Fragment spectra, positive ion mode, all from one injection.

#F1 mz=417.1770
(70.0654, 100)[C4H8N+]  (71.0688, 4)  (72.0811, 6)[C4H10N+]  (84.0810, 7)[C5H10N+]  (86.0965, 9)[C5H12N+]  (102.0551, 4)[C4H8NO2+]  (125.0713, 39)[C6H9N2O+]  (129.1025, 5)[C6H13N2O+]  (144.0811, 5)[C10H10N+]  (159.0918, 25)[C10H11N2+]  (160.0953, 4)  (256.1444, 28)[C15H18N3O+]  (257.1475, 4)  (284.1393, 24)[C16H18N3O2+]  (285.1429, 4)  (303.0977, 22)[C15H15N2O5+]  (320.1242, 12)[C15H18N3O5+ (C5H7NO lost)]  (417.1772, 13)[C20H25N4O6+ precursor]
Result: [M+H]+ of C20H24N4O6; probably O=C(O)CC(NC(=O)C(Cc1c[nH]c2ccccc12)NC(=O)C1CCCN1)C(=O)O or a near isomer. Class: Peptidomimetics. Elutes at 179 s.
Candidates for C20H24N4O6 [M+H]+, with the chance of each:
  O=C(O)CC(NC(=O)C(Cc1c[nH]c2ccccc12)NC(=O)C1CCCN1)C(=O)O 71%
  other 29%

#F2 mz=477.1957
(70.0655, 33)[C4H8N+]  (84.0446, 4)[C4H6NO+]  (84.0809, 7)[C5H10N+]  (86.0966, 7)[C5H12N+]  (110.0716, 15)[C5H8N3+]  (129.1026, 4)[C6H13N2O+]  (138.0531, 18)[C5H9NNaO2+]  (140.0687, 9)[C5H11NNaO2+]  (215.1391, 21)[C10H19N2O3+]  (235.0690, 16)[C9H12N2NaO4+]  (237.1211, 61)[C10H18N2NaO3+]  (238.1246, 6)  (256.1657, 5)[C12H22N3O3+]  (263.0640, 19)[C10H12N2NaO5+]  (281.0746, 13)[C10H14N2NaO6+]  (378.1273, 41)[C15H21N3NaO7+ (C5H9NO lost)]  (379.1305, 8)  (477.1956, 100)[C20H30N4NaO8+ precursor]
Result: C20H30N4NaO8+; most likely C20H30N4O8 as [M+Na]+. No structure assigned. Elutes at 184 s.
Candidates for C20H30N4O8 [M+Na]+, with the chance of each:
  CC(C)C(NC(=O)C1CCCN1C(=O)C(CCC(=O)O)NC(=O)C1CCC(=O)N1)C(=O)O (in silico) 19%
  other 81%

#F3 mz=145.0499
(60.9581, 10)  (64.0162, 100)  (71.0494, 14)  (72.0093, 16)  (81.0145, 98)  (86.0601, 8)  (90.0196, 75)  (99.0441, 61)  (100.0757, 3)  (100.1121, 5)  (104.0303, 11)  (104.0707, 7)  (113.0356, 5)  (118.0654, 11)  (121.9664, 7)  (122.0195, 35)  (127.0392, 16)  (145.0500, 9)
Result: Ion formula C6H9O4+; adduct and structure open. Much of the strong signal is not assigned to this ion. Elutes at 189 s.

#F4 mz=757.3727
(60.0448, 6)[C2H6NO+]  (70.0654, 100)[C4H8N+]  (71.0688, 4)  (86.0966, 9)[C5H12N+]  (98.0603, 2)  (102.0552, 5)[C4H8NO2+]  (157.0972, 82)[C7H13N2O2+]  (158.1006, 6)  (185.0925, 30)[C8H13N2O3+]  (195.1135, 6)[C10H15N2O2+]  (199.1082, 15)[C9H15N2O3+]  (227.1026, 19)[C10H15N2O4+]  (264.1341, 4)[C13H18N3O3+]  (282.1455, 5)[C13H20N3O4+]  (324.1547, 5)  (411.1879, 6)
Result: C32H53N8O13+; most likely C32H52N8O13 as [M+H]+. No structure assigned. Elutes at 186 s.

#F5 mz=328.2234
(70.0655, 71)[C4H8N+]  (71.0688, 3)  (72.0811, 17)[C4H10N+]  (86.0965, 5)[C5H12N+]  (116.0709, 5)[C5H10NO2+]  (169.1337, 14)[C9H17N2O+]  (183.1497, 2)  (185.1652, 3)  (197.1291, 14)[C10H17N2O2+]  (215.1392, 2)  (229.1548, 100)[C11H21N2O3+ (C5H9NO lost)]  (230.1584, 11)  (328.2232, 17)[C16H30N3O4+ precursor]
Result: Tentatively Diprotin B, CC(C)CC(NC(=O)C1CCCN1C(=O)C(N)C(C)C)C(=O)O or a related isomer (C16H29N3O4, [M+H]+). Class: Carboxylic acids and derivatives. Elutes at 196 s.
Candidates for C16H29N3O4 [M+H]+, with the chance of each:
  Diprotin B, CC(C)CC(NC(=O)C1CCCN1C(=O)C(N)C(C)C)C(=O)O 30%
  CCC(C)C(NC(=O)C1CCCN1C(=O)C(N)C(C)C)C(=O)O 11%
  other 59%

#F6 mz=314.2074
(56.0499, 6)[C3H6N+]  (69.0702, 4)  (70.0654, 38)[C4H8N+]  (72.0811, 20)[C4H10N+]  (84.0444, 3)  (84.0809, 3)  (86.0965, 29)[C5H12N+]  (98.0966, 11)[C6H12N+]  (112.1122, 16)[C7H14N+]  (130.0657, 20)[C9H8N+]  (132.0813, 7)[C9H10N+]  (155.1180, 39)[C8H15N2O+]  (169.1337, 21)[C9H17N2O+]  (197.1290, 38)[C10H17N2O2+]  (201.1240, 100)[C9H17N2O3+]  (202.1281, 12)  (270.1236, 6)  (314.2073, 15)[C15H28N3O4+ precursor]
Result: C15H28N3O4+; most likely C15H27N3O4 as [M+H]+. No structure assigned. Class: Carboxylic acids and derivatives. Elutes at 194 s.

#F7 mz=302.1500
(70.0655, 100)[C4H8N+]  (71.0688, 4)  (86.0965, 2)  (188.0711, 11)[C11H10NO2+]  (205.0976, 9)[C11H13N2O2+ (C5H7NO lost)]  (302.1500, 27)[C16H20N3O3+ precursor]
Result: [M+H]+ of C16H19N3O3; probably prolyltryptophan, O=C(O)C(Cc1c[nH]c2ccccc12)NC(=O)C1CCCN1 or a near isomer. Class: Carboxylic acids and derivatives. Elutes at 192 s.
Candidates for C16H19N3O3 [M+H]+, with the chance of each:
  prolyltryptophan, O=C(O)C(Cc1c[nH]c2ccccc12)NC(=O)C1CCCN1 75%
  other 25%

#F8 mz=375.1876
(69.0702, 3)  (70.0654, 27)[C4H8N+]  (72.0811, 13)[C4H10N+]  (84.0445, 9)[C4H6NO+]  (84.0810, 9)[C5H10N+]  (86.0965, 100)[C5H12N+]  (87.0999, 3)  (129.1024, 11)[C6H13N2O+]  (132.1023, 62)[C6H14NO2+]  (133.1056, 7)  (143.1180, 7)[C7H15N2O+]  (173.1289, 12)[C8H17N2O2+]  (181.0612, 8)[C8H9N2O3+]  (199.0721, 6)[C8H11N2O4+]  (201.1240, 6)[C9H17N2O3+]  (205.1182, 3)  (227.0663, 4)  (247.1291, 7)[C10H19N2O5+]
Result: Tentatively Gln-Asp-Ile, CCC(C)C(NC(=O)C(CC(=O)O)NC(=O)C(N)CCC(N)=O)C(=O)O or a related isomer (C15H26N4O7, [M+H]+). Elutes at 199 s.

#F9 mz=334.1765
(70.0654, 100)[C4H8N+]  (71.0687, 4)  (102.0551, 3)  (120.0811, 7)[C8H10N+]  (130.0502, 2)  (141.1027, 46)[C7H13N2O+]  (142.0867, 4)  (142.1059, 3)  (148.0608, 8)[C5H10NO4+]  (166.0864, 6)[C9H12NO2+]  (169.0973, 32)[C8H13N2O2+]  (170.1009, 3)  (263.1391, 55)[C14H19N2O3+ (C3H5NO lost)]  (264.1428, 9)  (334.1762, 14)[C17H24N3O4+ precursor]
Result: [M+H]+ of C17H23N3O4; probably Ala-Pro-Phe, CC(N)C(=O)N1CCCC1C(=O)NC(Cc1ccccc1)C(=O)O or a near isomer. Class: Polypeptides. Elutes at 196 s.
Candidates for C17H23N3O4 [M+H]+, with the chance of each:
  Ala-Pro-Phe, CC(N)C(=O)N1CCCC1C(=O)NC(Cc1ccccc1)C(=O)O 73%
  other 27%

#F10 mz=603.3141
(70.0654, 75)[C4H8N+]  (71.0687, 3)  (72.0810, 7)[C4H10N+]  (98.0601, 4)  (126.0554, 3)  (130.0503, 8)[C5H8NO3+]  (136.0762, 24)[C8H10NO+]  (147.0767, 40)[C5H11N2O3+]  (169.1337, 23)[C9H17N2O+]  (197.1291, 21)[C10H17N2O2+]  (227.1027, 8)[C10H15N2O4+]  (233.1285, 7)[C13H17N2O2+]  (244.1292, 100)[C10H18N3O4+]  (245.1329, 11)  (261.1234, 4)[C14H17N2O3+]  (360.1921, 2)  (407.1926, 5)[C19H27N4O6+]  (603.3141, 5)[C29H43N6O8+ precursor]
Result: [M+H]+ of C29H42N6O8; probably CC(C)C(N)C(=O)N1CCCC1C(=O)NC(Cc1ccc(O)cc1)C(=O)N1CCCC1C(=O)NC(CCC(N)=O)C(=O)O or a near isomer. Elutes at 185 s.
Candidates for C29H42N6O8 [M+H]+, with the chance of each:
  CC(C)C(N)C(=O)N1CCCC1C(=O)NC(Cc1ccc(O)cc1)C(=O)N1CCCC1C(=O)NC(CCC(N)=O)C(=O)O 79%
  other 21%

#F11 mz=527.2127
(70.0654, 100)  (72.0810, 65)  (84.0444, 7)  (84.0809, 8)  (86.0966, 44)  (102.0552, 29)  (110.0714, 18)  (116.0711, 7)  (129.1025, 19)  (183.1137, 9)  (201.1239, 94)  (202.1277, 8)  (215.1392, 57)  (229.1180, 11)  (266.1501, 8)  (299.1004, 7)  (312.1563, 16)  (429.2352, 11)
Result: Mass differences fit H3PO4 to 429.2352. Low-mass fragments fit 129.1025 C6H13N2O+, 116.0711 C5H10NO2+, 110.0714 C5H8N3+, 102.0552 C4H8NO2+, 86.0966 C5H12N+, 84.0809 C5H10N+, 84.0444 C4H6NO+, 72.0810 C4H10N+, 70.0654 C4H8N+. Often a marker: 110.0714 (histidine immonium), 86.0966 (leucine or isoleucine immonium), 70.0654 (proline immonium); isomers are possible. Elutes at 182 s.

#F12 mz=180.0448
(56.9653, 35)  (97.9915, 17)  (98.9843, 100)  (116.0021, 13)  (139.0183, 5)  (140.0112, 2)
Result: Reads as calcium adduct ion (CaC6H10N3O+). Elutes at 190 s.

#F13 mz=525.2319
(70.0655, 14)[C4H8N+]  (72.0810, 5)[C4H10N+]  (86.0965, 18)[C5H12N+]  (110.0715, 100)[C5H8N3+]  (111.0748, 7)  (155.0818, 3)  (156.0769, 3)  (209.1040, 8)[C9H13N4O2+]  (227.1140, 14)[C9H15N4O3+]  (436.1831, 3)  (525.2322, 6)[C22H33N6O9+ precursor]
Result: Best ion formula, uncertain: C22H33N6O9+. This scan alone may not settle the call. Elutes at 198 s.

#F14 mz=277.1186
(70.0655, 28)[C4H8N+]  (72.0811, 21)[C4H10N+]  (84.0445, 64)[C4H6NO+]  (84.0810, 10)[C5H10N+]  (86.0965, 19)[C5H12N+]  (110.0715, 6)  (120.0810, 100)[C8H10N+]  (129.1026, 7)[C6H13N2O+]  (130.0334, 4)  (139.8945, 5)  (208.7561, 19)  (217.7524, 19)  (222.0972, 9)  (223.7634, 8)  (230.1220, 5)  (231.1125, 36)[C13H15N2O2+ (CH2O2 lost)]  (232.1160, 7)  (259.1076, 20)[C14H15N2O3+ (H2O lost)]
Result: Tentatively 3-(5-benzyl-3,6-dioxopiperazin-2-yl)propanoic acid, O=C(O)CCC1NC(=O)C(Cc2ccccc2)NC1=O or a related isomer (C14H16N2O4, [M+H]+). Class: Carboxylic acids and derivatives. Elutes at 196 s.
Candidates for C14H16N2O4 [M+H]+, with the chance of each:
  3-(5-benzyl-3,6-dioxopiperazin-2-yl)propanoic acid, O=C(O)CCC1NC(=O)C(Cc2ccccc2)NC1=O 62%
  other 38%

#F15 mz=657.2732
(70.0654, 100)[C4H8N+]  (71.0688, 4)  (72.0811, 16)[C4H10N+]  (86.0965, 3)  (148.0607, 4)  (157.0972, 21)[C7H13N2O2+]  (167.0817, 5)[C8H11N2O2+]  (185.0925, 25)[C8H13N2O3+]  (186.0959, 2)  (217.0822, 2)  (217.1184, 9)[C9H17N2O4+]  (231.0975, 2)  (235.0925, 15)[C8H15N2O6+]  (314.1350, 5)[C13H20N3O6+]  (314.1712, 2)  (332.1453, 63)[C13H22N3O7+]  (333.1487, 12)
Result: Best ion formula, uncertain: C27H41N6O13+. Elutes at 187 s.

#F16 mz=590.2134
(70.0654, 100)[C4H8N+]  (72.0810, 9)[C4H10N+]  (84.0447, 38)[C4H6NO+]  (86.0965, 21)[C5H12N+]  (102.0551, 100)[C4H8NO2+]  (110.0715, 22)[C5H8N3+]  (116.0706, 18)[C5H10NO2+]  (130.0503, 12)[C5H8NO3+]  (148.0609, 42)[C5H10NO4+]  (167.0816, 68)[C8H11N2O2+]  (201.0877, 29)[C8H13N2O4+]  (215.0849, 30)[C9H15N2O2S+]  (217.1183, 28)[C9H17N2O4+]  (219.0977, 47)[C8H15N2O5+]  (243.0797, 26)[C10H15N2O3S+]  (244.1293, 38)[C10H18N3O4+]  (314.1709, 32)[C14H24N3O5+]  (372.1219, 24)[C15H22N3O6S+]
Result: C23H36N5O11S+; most likely C23H35N5O11S as [M+H]+. No structure assigned. This scan alone may not settle the call. Elutes at 180 s.
Candidates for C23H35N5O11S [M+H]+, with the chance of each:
  CSCCC(NC(=O)C1CCC(=O)N1)C(=O)NC(CCC(=O)O)C(=O)NC(C)C(=O)NC(CCC(=O)O)C(=O)O (in silico) 21%
  other 79%

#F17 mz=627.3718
(70.0654, 100)[C4H8N+]  (72.0811, 10)[C4H10N+]  (86.0965, 31)[C5H12N+]  (169.1338, 26)[C9H17N2O+]  (171.1131, 7)[C8H15N2O2+]  (183.1497, 31)[C10H19N2O+]  (197.1291, 27)[C10H17N2O2+]  (199.1084, 10)[C9H15N2O3+]  (211.1445, 22)[C11H19N2O2+]  (215.1393, 6)[C10H19N2O3+]  (217.1184, 48)[C9H17N2O4+]  (292.2020, 8)[C16H26N3O2+]  (294.1814, 12)[C15H24N3O3+]  (310.2123, 5)[C16H28N3O3+]  (312.1920, 18)[C15H26N3O4+]  (318.1660, 14)[C13H24N3O6+]  (393.2505, 5)[C20H33N4O4+]  (411.2603, 18)
Result: Tentatively CCC(C)C(NC(=O)C1CCCN1C(=O)C(N)C(C)C)C(=O)NC(C(=O)N1CCCC1C(=O)NC(C(=O)O)C(C)O)C(C)O or a related isomer (C29H50N6O9, [M+H]+). Elutes at 192 s.
Candidates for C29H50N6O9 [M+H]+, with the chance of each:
  CCC(C)C(NC(=O)C1CCCN1C(=O)C(N)C(C)C)C(=O)NC(C(=O)N1CCCC1C(=O)NC(C(=O)O)C(C)O)C(C)O 12%
  CC(C)CC(NC(=O)C1CCCN1C(=O)C(N)C(C)C)C(=O)NC(C(=O)N1CCCC1C(=O)NC(C(=O)O)C(C)O)C(C)O (in silico) 3%
  other 85%

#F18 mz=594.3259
(70.0655, 100)[C4H8N+]  (84.0444, 4)[C4H6NO+]  (86.0966, 13)[C5H12N+]  (110.0715, 7)[C5H8N3+]  (127.0871, 14)[C6H11N2O+]  (129.1026, 4)  (155.0817, 62)[C7H11N2O2+]  (156.0852, 5)  (183.1498, 45)[C10H19N2O+]  (184.1534, 5)  (213.0873, 4)[C9H13N2O4+]  (230.1136, 36)[C9H16N3O4+]  (240.1709, 6)[C12H22N3O2+]  (252.1345, 17)[C12H18N3O3+]  (323.1964, 4)  (337.2237, 33)  (365.2184, 19)  (464.8159, 4)
Result: Tentatively CCC(C)C(NC(=O)C1CCCN1C(=O)CNC(=O)C1CCCN1)C(=O)N1CCCC1C(=O)NC(CC(N)=O)C(=O)O or a related isomer (C27H43N7O8, [M+H]+). Elutes at 195 s.
Candidates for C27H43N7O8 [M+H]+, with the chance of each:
  CCC(C)C(NC(=O)C1CCCN1C(=O)CNC(=O)C1CCCN1)C(=O)N1CCCC1C(=O)NC(CC(N)=O)C(=O)O 58%
  other 42%

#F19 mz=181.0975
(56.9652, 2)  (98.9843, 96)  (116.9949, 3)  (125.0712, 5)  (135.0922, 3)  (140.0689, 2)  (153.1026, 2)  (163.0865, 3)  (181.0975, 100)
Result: Best ion formula, uncertain: C9H13N2O2+. The call may need more than this one scan. Elutes at 196 s.

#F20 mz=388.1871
(70.0655, 53)[C4H8N+]  (72.0810, 4)[C4H10N+]  (84.0809, 20)[C5H10N+]  (86.0965, 10)[C5H12N+]  (100.0757, 5)[C5H10NO+]  (128.0710, 61)[C6H10NO2+]  (136.0763, 8)[C8H10NO+]  (148.0760, 96)[C9H10NO+]  (149.0793, 10)  (217.1337, 100)[C13H17N2O+]  (218.1371, 13)  (245.1285, 50)[C14H17N2O2+]  (246.1321, 7)  (273.1234, 57)[C15H17N2O3+]  (274.1270, 9)  (291.1339, 23)[C15H19N2O4+ (C5H7NO lost)]  (292.1382, 4)  (388.1870, 14)[C20H26N3O5+ precursor]
Result: Best ion formula, uncertain: C20H26N3O5+. Elutes at 193 s.

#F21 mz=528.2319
(70.0655, 78)[C4H8N+]  (72.0811, 19)[C4H10N+]  (84.0810, 2)  (86.0966, 6)[C5H12N+]  (110.0716, 4)  (185.0924, 2)  (203.1033, 100)[C8H15N2O4+]  (204.1066, 10)
Result: Best ion formula, uncertain: C22H34N5O10+. Elutes at 178 s.

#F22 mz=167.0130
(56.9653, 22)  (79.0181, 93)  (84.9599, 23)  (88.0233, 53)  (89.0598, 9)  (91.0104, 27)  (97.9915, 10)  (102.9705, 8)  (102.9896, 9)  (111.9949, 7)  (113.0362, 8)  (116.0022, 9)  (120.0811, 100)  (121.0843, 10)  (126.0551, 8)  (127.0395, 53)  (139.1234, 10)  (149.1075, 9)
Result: No annotation. Elutes at 191 s.

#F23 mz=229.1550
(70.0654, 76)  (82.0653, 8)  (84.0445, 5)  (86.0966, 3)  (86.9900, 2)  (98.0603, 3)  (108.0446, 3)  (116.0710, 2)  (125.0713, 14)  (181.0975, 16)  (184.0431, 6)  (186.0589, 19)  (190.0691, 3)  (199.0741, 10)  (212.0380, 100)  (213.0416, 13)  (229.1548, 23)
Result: Best ion formula, uncertain: C11H21N2O3+. The call may need more than this one scan. Elutes at 193 s.

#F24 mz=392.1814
(70.0655, 100)[C4H8N+]  (71.0687, 5)  (72.0811, 3)  (84.0445, 3)  (84.0809, 3)  (86.0966, 5)[C5H12N+]  (102.0550, 2)  (110.0716, 3)  (120.0810, 27)[C8H10N+]  (121.0844, 3)  (130.0504, 3)  (148.0609, 6)[C5H10NO4+]  (217.1338, 15)[C13H17N2O+]  (244.1293, 2)  (245.1134, 80)[C10H17N2O5+]  (245.1284, 11)[C14H17N2O2+]  (246.1166, 8)  (392.1812, 15)[C19H26N3O6+ precursor]
Result: C19H26N3O6+; most likely C19H25N3O6 as [M+H]+. No structure assigned. Elutes at 178 s.
Candidates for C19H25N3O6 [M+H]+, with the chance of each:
  Pro-Phe-Glu, O=C(O)CCC(NC(=O)C(Cc1ccccc1)NC(=O)C1CCCN1)C(=O)O 9%
  Pro-Glu-Phe, O=C(O)CCC(NC(=O)C1CCCN1)C(=O)NC(Cc1ccccc1)C(=O)O 9%
  COC(=O)C(CC(=O)O)NC(=O)C1CCCN1C(=O)C(N)Cc1ccccc1 (in silico) 3%
  other 79%

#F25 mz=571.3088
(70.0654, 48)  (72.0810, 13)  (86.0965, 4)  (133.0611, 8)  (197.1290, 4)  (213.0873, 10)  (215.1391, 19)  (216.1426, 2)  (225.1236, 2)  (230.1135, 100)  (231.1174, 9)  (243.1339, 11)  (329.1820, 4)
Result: Low-mass fragments fit 72.0810 C4H10N+, 70.0654 C4H8N+. Often a marker: 70.0654 (proline immonium); isomers are possible. Elutes at 180 s.

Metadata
Species: Staphylococcus aureus
Instrument: Q Exactive
Preparation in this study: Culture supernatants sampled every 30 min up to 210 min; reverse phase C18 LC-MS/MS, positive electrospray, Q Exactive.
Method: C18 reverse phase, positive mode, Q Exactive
Time: 210 min
Material: culture supernatant
Medium: RPMI + 10% LB
Dataset: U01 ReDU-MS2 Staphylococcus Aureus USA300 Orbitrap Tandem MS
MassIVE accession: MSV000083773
